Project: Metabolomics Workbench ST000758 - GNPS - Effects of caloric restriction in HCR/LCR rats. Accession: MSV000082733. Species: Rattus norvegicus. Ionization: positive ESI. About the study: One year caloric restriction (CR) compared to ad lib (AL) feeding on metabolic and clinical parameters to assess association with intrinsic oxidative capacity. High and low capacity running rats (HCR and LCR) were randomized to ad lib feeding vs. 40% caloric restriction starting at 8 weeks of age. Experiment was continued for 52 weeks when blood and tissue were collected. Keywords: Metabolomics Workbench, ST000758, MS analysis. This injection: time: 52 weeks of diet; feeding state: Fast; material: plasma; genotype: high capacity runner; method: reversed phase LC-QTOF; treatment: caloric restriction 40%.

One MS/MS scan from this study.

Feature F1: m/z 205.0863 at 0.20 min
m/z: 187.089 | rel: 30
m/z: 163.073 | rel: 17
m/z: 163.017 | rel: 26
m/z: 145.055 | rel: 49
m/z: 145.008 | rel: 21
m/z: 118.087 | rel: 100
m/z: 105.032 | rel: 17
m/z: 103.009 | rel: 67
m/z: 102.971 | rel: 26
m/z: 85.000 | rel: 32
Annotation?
Tentative composition C12H13O3+. This scan alone may not settle the call. Some main peaks are unassigned, so the spectrum may be mixed.
